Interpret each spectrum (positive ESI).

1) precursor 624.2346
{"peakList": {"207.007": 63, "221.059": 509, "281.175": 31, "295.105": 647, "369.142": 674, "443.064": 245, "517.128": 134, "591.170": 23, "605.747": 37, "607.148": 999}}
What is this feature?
Likely siloxane background ion. A better scan would help confirm this. (p = 0.93). RT 3728 s.

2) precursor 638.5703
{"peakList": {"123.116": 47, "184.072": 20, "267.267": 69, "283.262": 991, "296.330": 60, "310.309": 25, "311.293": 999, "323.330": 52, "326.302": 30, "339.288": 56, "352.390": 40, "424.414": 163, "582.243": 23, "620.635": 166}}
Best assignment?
Likely formula C39H72O5 ([M+NH4]+, ion C39H76NO5+). A better scan would help confirm this. (p = 0.76). RT 3733 s.
Fragment ions: 123.116 = C9H15+; 267.267 = C18H35O+; 283.262 = C18H35O2+; 296.330 = C20H42N+; 311.293 = C20H39O2+; 323.330 = C22H43O+; 339.288 = C21H39O3+; 424.414 = C27H54NO2+

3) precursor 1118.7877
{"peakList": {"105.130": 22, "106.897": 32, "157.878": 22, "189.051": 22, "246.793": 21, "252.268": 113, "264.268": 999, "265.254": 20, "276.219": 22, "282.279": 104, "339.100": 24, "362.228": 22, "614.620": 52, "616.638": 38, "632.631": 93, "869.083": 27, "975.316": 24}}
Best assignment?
[M+H-H2O]+ of C60H113NO18; a weak lead is CCCCCCCCCCCCCC=CC(O)C(COC1OC(CO)C(OC2OC(CO)C(OC3OC(CO)C(O)C(O)C3O)C(O)C2O)C(O)C1O)NC(=O)CCCCCCCCCCCCCCCCCCCCCCC or something close to it. (p = 0.53). RT 3734 s.
Fragment ions: 252.268 = C17H34N+; 264.268 = C18H34N+; 282.279 = C18H36NO+; 632.631 = C42H82NO2+
Candidates for C60H113NO18 [M+H-H2O]+, with the chance of each: CCCCCCCCCCCCCC=CC(O)C(COC1OC(CO)C(OC2OC(CO)C(OC3OC(CO)C(O)C(O)C3O)C(O)C2O)C(O)C1O)NC(=O)CCCCCCCCCCCCCCCCCCCCCCC 13%; CCCCCCCCCCCCCC=CC(O)C(COC1OC(CO)C(O)C(OC2OC(CO)C(O)C(O)C2O)C1OC1OC(CO)C(O)C(O)C1O)NC(=O)CCCCCCCCCCCCCCCCCCCCCCC 7%; CCCCCCCCCCCCCC=CC(O)C(COC1OC(COC2OC(CO)C(OC3OC(CO)C(O)C(O)C3O)C(O)C2O)C(O)C(O)C1O)NC(=O)CCCCCCCCCCCCCCCCCCCCCCC 6%; iGb3Cer d18:1/24:0, CCCCCCCCCCCCCC=CC(O)C(COC1OC(CO)C(OC2OC(CO)C(O)C(OC3OC(CO)C(O)C(O)C3O)C2O)C(O)C1O)NC(=O)CCCCCCCCCCCCCCCCCCCCCCC 6%; none of these 68%

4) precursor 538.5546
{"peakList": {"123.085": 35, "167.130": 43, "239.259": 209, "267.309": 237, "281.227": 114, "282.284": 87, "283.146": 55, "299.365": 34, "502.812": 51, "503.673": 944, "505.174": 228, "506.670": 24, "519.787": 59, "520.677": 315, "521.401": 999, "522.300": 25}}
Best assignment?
Ion formula probably C35H72NO2+. RT 3738 s.

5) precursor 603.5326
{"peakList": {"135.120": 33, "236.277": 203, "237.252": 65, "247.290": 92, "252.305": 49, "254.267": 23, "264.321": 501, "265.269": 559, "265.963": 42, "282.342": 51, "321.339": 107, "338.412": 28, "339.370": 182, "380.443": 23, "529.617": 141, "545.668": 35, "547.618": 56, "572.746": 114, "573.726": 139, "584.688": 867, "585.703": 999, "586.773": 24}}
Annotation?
Ion formula probably C39H71O4+. Much of the strong signal is not assigned to this ion. RT 3739 s.

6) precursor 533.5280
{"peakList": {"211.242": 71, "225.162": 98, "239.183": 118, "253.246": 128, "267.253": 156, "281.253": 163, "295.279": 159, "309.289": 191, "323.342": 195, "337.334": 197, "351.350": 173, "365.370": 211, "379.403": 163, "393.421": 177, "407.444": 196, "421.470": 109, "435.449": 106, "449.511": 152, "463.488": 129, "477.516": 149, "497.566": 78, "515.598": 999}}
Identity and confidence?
Composition C36H69O2+; not identified further. A better scan would help confirm this. Much of the strong signal is not assigned to this ion. RT 3746 s.

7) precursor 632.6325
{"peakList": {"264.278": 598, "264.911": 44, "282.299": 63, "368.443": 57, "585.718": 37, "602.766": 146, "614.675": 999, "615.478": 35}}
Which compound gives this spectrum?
Composition C42H82NO2+; not identified further. A better scan would help confirm this. Much of the strong signal is not assigned to this ion. RT 3748 s.

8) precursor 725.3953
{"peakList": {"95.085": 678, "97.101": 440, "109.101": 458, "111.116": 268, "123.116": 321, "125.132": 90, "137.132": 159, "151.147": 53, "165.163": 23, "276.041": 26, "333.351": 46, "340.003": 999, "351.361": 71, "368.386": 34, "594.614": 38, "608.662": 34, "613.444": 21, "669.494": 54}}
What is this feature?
Fragments with one fitting formula: 137.132 C10H17+, 125.132 C9H17+, 123.116 C9H15+, 111.116 C8H15+, 109.101 C8H13+, 97.101 C7H13+, 95.085 C7H11+. No formula scored well. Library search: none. RT 3753 s.

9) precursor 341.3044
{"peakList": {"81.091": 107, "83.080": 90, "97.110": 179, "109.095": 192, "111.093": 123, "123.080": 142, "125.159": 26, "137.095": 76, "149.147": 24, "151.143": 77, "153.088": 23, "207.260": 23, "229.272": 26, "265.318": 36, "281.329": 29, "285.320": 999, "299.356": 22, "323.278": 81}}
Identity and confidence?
Composition C21H41O3+; not identified further. A better scan would help confirm this. RT 3754 s.

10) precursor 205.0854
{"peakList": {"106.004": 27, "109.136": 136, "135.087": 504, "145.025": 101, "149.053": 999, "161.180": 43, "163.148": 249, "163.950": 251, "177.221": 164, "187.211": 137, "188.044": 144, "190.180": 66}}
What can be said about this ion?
Composition C12H13O3+; not identified further. A better scan would help confirm this. Much of the strong signal is not assigned to this ion. RT 3761 s.

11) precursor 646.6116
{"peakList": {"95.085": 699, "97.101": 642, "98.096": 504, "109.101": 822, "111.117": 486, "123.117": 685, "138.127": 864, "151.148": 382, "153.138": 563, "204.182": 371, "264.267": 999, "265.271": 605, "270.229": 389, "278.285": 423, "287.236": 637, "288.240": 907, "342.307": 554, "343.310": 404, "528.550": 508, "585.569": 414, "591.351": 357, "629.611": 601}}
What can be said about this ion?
Ion formula probably C42H80NO3+. (p = 0.66). RT 3764 s.
Fragment ions: 95.085 = C7H11+; 97.101 = C7H13+; 109.101 = C8H13+; 111.117 = C8H15+; 123.117 = C9H15+; 151.148 = C11H19+; 264.267 = C18H34N+; 278.285 = C19H36N+; 287.236 = C20H31O+; 528.550 = C37H70N+; 629.611 = C42H79NO2+•

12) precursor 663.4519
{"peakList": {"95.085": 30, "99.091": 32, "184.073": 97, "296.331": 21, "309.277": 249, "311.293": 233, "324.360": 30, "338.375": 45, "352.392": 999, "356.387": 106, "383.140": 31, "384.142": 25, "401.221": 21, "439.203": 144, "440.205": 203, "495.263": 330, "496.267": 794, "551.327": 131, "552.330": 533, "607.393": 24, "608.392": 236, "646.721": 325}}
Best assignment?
Composition C42H64O4P+; not identified further. Much of the strong signal is not assigned to this ion. RT 3770 s.

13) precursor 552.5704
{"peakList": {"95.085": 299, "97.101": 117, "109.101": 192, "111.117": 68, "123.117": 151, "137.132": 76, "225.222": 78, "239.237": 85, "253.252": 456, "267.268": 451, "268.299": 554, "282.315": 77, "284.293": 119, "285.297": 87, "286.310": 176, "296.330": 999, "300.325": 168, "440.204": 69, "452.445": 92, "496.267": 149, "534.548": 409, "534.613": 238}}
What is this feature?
Likely formula C36H73NO2 ([M+H]+, ion C36H74NO2+). (p = 0.74). RT 3774 s.
Fragment ions: 95.085 = C7H11+; 97.101 = C7H13+; 109.101 = C8H13+; 111.117 = C8H15+; 123.117 = C9H15+; 137.132 = C10H17+; 225.222 = C15H29O+; 239.237 = C16H31O+; 253.252 = C17H33O+; 267.268 = C18H35O+; 268.299 = C18H38N+; 282.315 = C19H40N+; 284.293 = C18H38NO+; 286.310 = C18H40NO+; 296.330 = C20H42N+; 300.325 = C19H42NO+; 452.445 = C29H58NO2+
Candidates for C36H73NO2 [M+H]+, with the chance of each: N-(1-hydroxyoctadecan-2-yl)octadecanamide, CCCCCCCCCCCCCCCCCC(=O)NC(CO)CCCCCCCCCCCCCCCC 6%; N-hydroxy-N-octadecyloctadecanamide, CCCCCCCCCCCCCCCCCCN(O)C(=O)CCCCCCCCCCCCCCCCC 5%; none of these 89%

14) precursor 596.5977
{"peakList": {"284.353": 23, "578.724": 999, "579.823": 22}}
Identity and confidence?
Composition C38H78NO3+; not identified further. A better scan would help confirm this. Much of the strong signal is not assigned to this ion. RT 3783 s.

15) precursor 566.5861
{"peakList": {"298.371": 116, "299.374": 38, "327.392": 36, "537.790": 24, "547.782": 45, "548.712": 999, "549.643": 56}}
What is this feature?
Likely inorganic or metal-containing ion. A better scan would help confirm this. (p = 0.63). RT 3787 s.

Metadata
Organism: Homo sapiens
Mass spectrometer: LTQ Orbitrap Velos
Sample metadata: time: 36 h; method: lipidomics LC-MS/MS, HSST3 column, positive mode; treatment: icMERS-CoV infection; material: primary lung fibroblasts
Dataset: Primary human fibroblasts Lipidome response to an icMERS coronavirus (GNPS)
